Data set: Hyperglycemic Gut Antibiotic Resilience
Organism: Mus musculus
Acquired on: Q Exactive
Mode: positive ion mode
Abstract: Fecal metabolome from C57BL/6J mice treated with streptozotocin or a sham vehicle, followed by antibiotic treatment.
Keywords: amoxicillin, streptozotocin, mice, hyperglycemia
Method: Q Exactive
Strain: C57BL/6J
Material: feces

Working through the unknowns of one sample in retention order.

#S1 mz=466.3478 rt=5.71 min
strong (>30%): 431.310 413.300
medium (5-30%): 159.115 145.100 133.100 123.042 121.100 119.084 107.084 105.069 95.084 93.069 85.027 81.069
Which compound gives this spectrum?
Mass differences fit H2O + NH3 to 431.310. No confident formula. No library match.

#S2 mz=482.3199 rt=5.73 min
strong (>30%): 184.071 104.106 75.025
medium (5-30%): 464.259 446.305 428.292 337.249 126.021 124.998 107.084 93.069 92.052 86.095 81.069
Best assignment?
No confident formula. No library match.

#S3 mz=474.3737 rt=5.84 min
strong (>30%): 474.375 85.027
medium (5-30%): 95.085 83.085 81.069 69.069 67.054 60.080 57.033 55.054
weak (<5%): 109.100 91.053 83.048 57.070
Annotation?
Low-mass fragments fit 69.069 C5H9+, 67.054 C5H7+, 60.080 C3H10N+, 57.033 C3H5O+, 55.054 C4H7+. No confident formula. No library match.

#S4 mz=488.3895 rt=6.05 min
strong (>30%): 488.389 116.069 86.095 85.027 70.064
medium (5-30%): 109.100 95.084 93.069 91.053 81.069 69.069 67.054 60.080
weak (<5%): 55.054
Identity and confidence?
Low-mass fragments fit 93.069 C7H9+, 70.064 C4H8N+, 69.069 C5H9+, 67.054 C5H7+, 60.080 C3H10N+. Possible markers: 70.064 (proline immonium). No confident formula. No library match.

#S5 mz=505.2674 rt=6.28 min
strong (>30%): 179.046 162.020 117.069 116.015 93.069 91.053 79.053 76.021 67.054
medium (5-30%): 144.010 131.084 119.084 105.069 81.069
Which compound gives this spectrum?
Low-mass fragments fit 67.054 C5H7+. No confident formula. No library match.

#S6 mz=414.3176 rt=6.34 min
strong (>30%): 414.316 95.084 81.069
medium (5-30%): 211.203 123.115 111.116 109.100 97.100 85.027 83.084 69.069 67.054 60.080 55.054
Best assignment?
Low-mass fragments fit 69.069 C5H9+, 67.054 C5H7+, 60.080 C3H10N+, 55.054 C4H7+. No confident formula. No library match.

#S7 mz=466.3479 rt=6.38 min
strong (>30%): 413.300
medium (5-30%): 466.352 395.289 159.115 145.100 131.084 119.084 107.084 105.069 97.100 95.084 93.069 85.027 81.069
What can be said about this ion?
No confident formula. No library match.

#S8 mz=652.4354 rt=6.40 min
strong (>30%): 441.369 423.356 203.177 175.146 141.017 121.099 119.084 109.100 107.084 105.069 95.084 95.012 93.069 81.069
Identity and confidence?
No confident formula. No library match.
